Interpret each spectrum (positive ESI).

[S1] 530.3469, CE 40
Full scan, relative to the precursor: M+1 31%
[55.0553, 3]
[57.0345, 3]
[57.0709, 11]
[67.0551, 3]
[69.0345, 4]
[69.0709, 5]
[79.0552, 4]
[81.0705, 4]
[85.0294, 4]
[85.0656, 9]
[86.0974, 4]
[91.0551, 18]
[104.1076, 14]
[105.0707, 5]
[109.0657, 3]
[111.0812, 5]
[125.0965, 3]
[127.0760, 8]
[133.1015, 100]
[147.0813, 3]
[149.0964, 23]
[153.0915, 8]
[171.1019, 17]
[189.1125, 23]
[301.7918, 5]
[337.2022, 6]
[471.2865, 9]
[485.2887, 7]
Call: Likely formula C31H44O6 ([M+NH4]+, ion C31H48NO6+). RT 2.0 min.
Assigned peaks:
  57.0709: C4H9+
  69.0345: C4H5O+
  69.0709: C5H9+
  85.0294: C4H5O2+
  85.0656: C5H9O+
  91.0551: C7H7+
  105.0707: C8H9+
  111.0812: C7H11O+
  127.0760: C7H11O2+
  133.1015: C10H13+
  149.0964: C10H13O+
  153.0915: C9H13O2+
  171.1019: C9H15O3+
  189.1125: C9H17O4+
  337.2022: C19H29O5+

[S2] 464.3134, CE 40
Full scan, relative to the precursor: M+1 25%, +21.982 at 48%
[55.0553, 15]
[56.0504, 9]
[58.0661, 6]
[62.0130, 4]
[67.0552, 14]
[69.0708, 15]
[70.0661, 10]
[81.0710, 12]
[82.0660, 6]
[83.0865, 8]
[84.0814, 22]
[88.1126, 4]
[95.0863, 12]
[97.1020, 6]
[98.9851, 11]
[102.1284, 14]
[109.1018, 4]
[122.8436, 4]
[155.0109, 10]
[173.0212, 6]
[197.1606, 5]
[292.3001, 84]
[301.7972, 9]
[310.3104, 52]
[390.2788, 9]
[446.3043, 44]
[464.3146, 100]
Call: Likely formula C23H46NO6P ([M+H]+, ion C23H47NO6P+). Class: Glycerophospholipids. RT 2.0 min.
Structure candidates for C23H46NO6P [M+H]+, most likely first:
  CCCCCC=CCC=CCCCCCCCCNCCOP(=O)(O)OCC(O)CO (in silico) (13%)
  other (87%)
Assigned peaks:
  55.0553: C4H7+
  56.0504: C3H6N+
  58.0661: C3H8N+
  67.0552: C5H7+
  69.0708: C5H9+
  70.0661: C4H8N+
  81.0710: C6H9+
  82.0660: C5H8N+
  83.0865: C6H11+
  84.0814: C5H10N+
  88.1126: C5H14N+
  95.0863: C7H11+
  97.1020: C7H13+
  98.9851: H4O4P+
  102.1284: C6H16N+
  109.1018: C8H13+
  155.0109: C3H8O5P+
  173.0212: C3H10O6P+
  390.2788: C20H41NO4P+
  446.3043: C23H45NO5P+
  464.3146: precursor

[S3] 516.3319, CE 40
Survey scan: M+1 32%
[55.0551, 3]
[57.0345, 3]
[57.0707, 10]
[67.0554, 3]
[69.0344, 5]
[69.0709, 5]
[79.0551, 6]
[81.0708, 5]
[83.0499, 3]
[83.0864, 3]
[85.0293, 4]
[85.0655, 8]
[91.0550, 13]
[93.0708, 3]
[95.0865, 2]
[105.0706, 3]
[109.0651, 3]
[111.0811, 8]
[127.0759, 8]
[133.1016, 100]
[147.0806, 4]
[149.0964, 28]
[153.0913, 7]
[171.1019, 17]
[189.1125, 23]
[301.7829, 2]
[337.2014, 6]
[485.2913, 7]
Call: Likely formula C30H42O6 ([M+NH4]+, ion C30H46NO6+). RT 2.0 min.
Assigned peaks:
  57.0707: C4H9+
  69.0344: C4H5O+
  69.0709: C5H9+
  79.0551: C6H7+
  81.0708: C6H9+
  85.0293: C4H5O2+
  85.0655: C5H9O+
  91.0550: C7H7+
  111.0811: C7H11O+
  127.0759: C7H11O2+
  133.1016: C10H13+
  149.0964: C10H13O+
  153.0913: C9H13O2+
  171.1019: C9H15O3+
  189.1125: C9H17O4+
  485.2913: C29H41O6+

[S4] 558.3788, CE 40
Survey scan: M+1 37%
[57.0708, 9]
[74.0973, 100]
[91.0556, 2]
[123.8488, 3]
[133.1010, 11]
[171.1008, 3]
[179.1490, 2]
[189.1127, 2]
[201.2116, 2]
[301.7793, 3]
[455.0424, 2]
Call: Tentative formulas, best first: C33H52NO6+ 0.77. Under C33H52NO6+: main product ions: 133.1010 C10H13+, 57.0708 C4H9+. RT 2.0 min.

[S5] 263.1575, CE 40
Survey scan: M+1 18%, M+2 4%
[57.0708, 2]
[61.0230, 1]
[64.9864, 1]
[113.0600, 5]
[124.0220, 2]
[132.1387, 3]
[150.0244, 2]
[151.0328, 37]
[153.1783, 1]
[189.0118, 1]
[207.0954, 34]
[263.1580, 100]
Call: Likely formula C15H22N2S ([M+H]+, ion C15H23N2S+). Class: Benzothiazoles. RT 2.0 min.
Structure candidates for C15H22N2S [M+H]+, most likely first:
  N,N-dibutyl-1,3-benzothiazol-2-amine, CCCCN(CCCC)c1nc2ccccc2s1 (51%)
  N,N-bis(2-methylpropyl)-1,3-benzothiazol-2-amine, CC(C)CN(CC(C)C)c1nc2ccccc2s1 (4%)
  other (45%)
Assigned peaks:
  57.0708: C4H9+
  124.0220: C6H6NS+
  151.0328: C7H7N2S+
  207.0954: C11H15N2S+
  263.1580: precursor

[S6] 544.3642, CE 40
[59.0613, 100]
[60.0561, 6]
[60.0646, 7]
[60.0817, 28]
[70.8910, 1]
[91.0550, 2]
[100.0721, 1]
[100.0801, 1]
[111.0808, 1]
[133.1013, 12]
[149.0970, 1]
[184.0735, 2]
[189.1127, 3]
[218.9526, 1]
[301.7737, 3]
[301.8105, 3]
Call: By mass alone: 60.0817 C3H10N+, 59.0613 C2H7N2+. The spectrum may be mixed. RT 2.0 min.

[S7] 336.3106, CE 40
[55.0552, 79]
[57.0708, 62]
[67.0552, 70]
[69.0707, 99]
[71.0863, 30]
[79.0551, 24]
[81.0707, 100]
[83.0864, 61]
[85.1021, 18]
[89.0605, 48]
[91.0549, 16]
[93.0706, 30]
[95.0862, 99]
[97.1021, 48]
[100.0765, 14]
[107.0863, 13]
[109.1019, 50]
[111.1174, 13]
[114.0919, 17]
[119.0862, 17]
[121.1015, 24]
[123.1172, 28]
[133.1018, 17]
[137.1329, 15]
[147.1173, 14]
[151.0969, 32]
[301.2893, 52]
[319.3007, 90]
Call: Likely formula C18H38O4 ([M+NH4]+, ion C18H42NO4+). The spectrum may be mixed. RT 2.0 min.
Assigned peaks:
  55.0552: C4H7+
  57.0708: C4H9+
  67.0552: C5H7+
  69.0707: C5H9+
  71.0863: C5H11+
  79.0551: C6H7+
  81.0707: C6H9+
  83.0864: C6H11+
  85.1021: C6H13+
  91.0549: C7H7+
  93.0706: C7H9+
  95.0862: C7H11+
  97.1021: C7H13+
  107.0863: C8H11+
  109.1019: C8H13+
  111.1174: C8H15+
  119.0862: C9H11+
  121.1015: C9H13+
  123.1172: C9H15+
  133.1018: C10H13+
  137.1329: C10H17+
  147.1173: C11H15+
  151.0969: C6H15O4+

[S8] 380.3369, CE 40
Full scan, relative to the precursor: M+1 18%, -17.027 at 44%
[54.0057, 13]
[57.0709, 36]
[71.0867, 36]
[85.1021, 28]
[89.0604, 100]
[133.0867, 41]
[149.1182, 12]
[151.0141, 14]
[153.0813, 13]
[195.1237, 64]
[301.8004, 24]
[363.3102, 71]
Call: Likely 3,6,9,12-Tetraoxatetracosan-1-ol, CCCCCCCCCCCCOCCOCCOCCOCCO or a close isomer (C20H42O5, [M+NH4]+). RT 2.0 min.
Structure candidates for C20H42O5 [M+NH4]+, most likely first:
  3,6,9,12-Tetraoxatetracosan-1-ol, CCCCCCCCCCCCOCCOCCOCCOCCO (76%)
  2-[2-[2-[2-(5-methylundecoxy)ethoxy]ethoxy]ethoxy]ethanol, CCCCCCC(C)CCCCOCCOCCOCCOCCO (5%)
  other (19%)
Assigned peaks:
  57.0709: C4H9+
  71.0867: C5H11+
  85.1021: C6H13+
  149.1182: C7H17O3+
  195.1237: C8H19O5+

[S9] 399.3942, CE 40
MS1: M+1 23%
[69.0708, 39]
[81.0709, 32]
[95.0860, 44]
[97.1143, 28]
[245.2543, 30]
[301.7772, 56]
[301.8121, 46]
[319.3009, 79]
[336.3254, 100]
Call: Tentative composition C24H51N2O2+. A better scan would help confirm this. RT 2.0 min.

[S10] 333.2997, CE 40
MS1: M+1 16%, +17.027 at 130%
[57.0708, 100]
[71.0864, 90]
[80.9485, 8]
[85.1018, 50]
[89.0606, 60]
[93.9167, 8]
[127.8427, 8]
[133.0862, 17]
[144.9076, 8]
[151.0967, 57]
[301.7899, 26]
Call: Tentatively 2-[2-(2-tridecoxyethoxy)ethoxy]ethanol, CCCCCCCCCCCCCOCCOCCOCCO or a related isomer (C19H40O4, [M+H]+). RT 2.0 min.
Structure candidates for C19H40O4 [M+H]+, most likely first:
  2-[2-(2-tridecoxyethoxy)ethoxy]ethanol, CCCCCCCCCCCCCOCCOCCOCCO (63%)
  2-[2-[2-(11-methyldodecoxy)ethoxy]ethoxy]ethanol, CC(C)CCCCCCCCCCOCCOCCOCCO (4%)
  other (33%)
Assigned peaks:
  57.0708: C4H9+
  71.0864: C5H11+
  85.1018: C6H13+
  151.0967: C6H15O4+

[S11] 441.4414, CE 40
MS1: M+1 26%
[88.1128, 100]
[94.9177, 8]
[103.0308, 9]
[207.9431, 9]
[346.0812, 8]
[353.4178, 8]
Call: Tentative composition C27H57N2O2+. RT 2.0 min.
Assigned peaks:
  88.1128: C5H14N+

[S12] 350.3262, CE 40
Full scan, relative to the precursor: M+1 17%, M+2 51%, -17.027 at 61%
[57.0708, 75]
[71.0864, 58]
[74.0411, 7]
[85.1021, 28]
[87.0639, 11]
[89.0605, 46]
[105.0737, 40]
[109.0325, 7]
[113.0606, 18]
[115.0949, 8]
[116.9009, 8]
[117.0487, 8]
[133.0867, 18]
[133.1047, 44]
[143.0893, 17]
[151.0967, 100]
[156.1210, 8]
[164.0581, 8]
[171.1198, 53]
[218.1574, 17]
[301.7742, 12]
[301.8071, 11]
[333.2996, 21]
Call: Tentatively 2-[2-(2-tridecoxyethoxy)ethoxy]ethanol, CCCCCCCCCCCCCOCCOCCOCCO or a related isomer (C19H40O4, [M+NH4]+). Class: Organooxygen compounds. RT 2.0 min.
Structure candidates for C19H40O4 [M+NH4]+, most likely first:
  2-[2-(2-tridecoxyethoxy)ethoxy]ethanol, CCCCCCCCCCCCCOCCOCCOCCO (53%)
  other (47%)
Assigned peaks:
  57.0708: C4H9+
  71.0864: C5H11+
  85.1021: C6H13+
  113.0606: C6H9O2+
  151.0967: C6H15O4+

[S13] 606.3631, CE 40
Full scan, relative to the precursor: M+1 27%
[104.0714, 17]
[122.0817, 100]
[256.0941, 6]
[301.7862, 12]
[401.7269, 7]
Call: By mass alone: 122.0817 C4H12NO3+, 104.0714 C4H10NO2+. RT 2.0 min.

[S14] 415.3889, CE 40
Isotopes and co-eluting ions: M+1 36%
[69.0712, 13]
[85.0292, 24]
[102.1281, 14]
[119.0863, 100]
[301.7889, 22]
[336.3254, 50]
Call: Tentative composition C24H51N2O3+. Another ion of the same compound would help confirm this. RT 2.0 min.
Assigned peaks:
  69.0712: C5H9+
  85.0292: C4H5O2+
  102.1281: C6H16N+
  119.0863: C9H11+

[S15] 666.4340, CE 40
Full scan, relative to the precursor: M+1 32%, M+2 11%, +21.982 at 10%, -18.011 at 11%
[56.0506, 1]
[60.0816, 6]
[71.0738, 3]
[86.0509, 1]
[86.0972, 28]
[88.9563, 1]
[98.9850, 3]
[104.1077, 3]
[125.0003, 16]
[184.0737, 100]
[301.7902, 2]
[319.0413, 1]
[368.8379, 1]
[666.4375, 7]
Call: A weak lead: PC 25:1;O2, C33H64NO10P, [M+H]+. RT 2.0 min.
Assigned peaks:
  60.0816: C3H10N+
  86.0972: C5H12N+
  125.0003: C2H6O4P+
  184.0737: C5H15NO4P+
  666.4375: precursor

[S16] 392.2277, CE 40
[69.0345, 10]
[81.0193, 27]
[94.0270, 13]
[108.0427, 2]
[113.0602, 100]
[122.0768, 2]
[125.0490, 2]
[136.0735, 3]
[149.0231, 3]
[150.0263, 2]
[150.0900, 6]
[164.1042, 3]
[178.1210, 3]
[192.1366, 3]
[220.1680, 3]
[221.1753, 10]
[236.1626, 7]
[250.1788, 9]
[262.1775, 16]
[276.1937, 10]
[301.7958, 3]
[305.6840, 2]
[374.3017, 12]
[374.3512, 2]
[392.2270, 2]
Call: Tentatively C=C(C)C(=O)OCCOCCOCCOCCOCCOC(=O)C(=C)C (C18H30O8, [M+NH4]+). The spectrum may be mixed. RT 2.0 min.
Structure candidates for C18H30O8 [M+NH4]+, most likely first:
  C=C(C)C(=O)OCCOCCOCCOCCOCCOC(=O)C(=C)C (53%)
  other (47%)
Assigned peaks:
  69.0345: C4H5O+
  81.0193: CH5O4+
  113.0602: C6H9O2+
  221.1753: C11H25O4+
  392.2270: precursor

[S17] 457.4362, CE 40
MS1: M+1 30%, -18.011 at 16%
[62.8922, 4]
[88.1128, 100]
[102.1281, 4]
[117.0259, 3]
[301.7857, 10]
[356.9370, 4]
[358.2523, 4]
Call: Tentative composition C27H57N2O3+. RT 2.1 min.
Assigned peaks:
  88.1128: C5H14N+
  102.1281: C6H16N+

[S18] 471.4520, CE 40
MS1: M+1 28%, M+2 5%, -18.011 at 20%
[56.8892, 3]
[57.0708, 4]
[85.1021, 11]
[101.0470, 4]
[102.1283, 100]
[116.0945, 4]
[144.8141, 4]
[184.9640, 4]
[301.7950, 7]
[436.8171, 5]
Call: Tentative formulas, best first: C28H59N2O3+ 0.54. The first would be C28H58N2O3 as [M+H]+. Under C28H59N2O3+: main product ions: 102.1283 C6H16N+, 85.1021 C6H13+. RT 2.1 min.

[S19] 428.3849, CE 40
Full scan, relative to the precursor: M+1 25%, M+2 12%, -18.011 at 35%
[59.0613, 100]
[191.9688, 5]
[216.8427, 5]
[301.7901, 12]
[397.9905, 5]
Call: By mass alone: 59.0613 C2H7N2+. Tentative formulas, best first: C24H50N3O3+ 0.38. RT 2.1 min.

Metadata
Species: Homo sapiens
Instrument: Thermo Q Exactive HF hybrid Orbitrap
Material: A549 cells
Treatment: mock infection (DMEM only)
Strain: A549
Time: 4 days
Project: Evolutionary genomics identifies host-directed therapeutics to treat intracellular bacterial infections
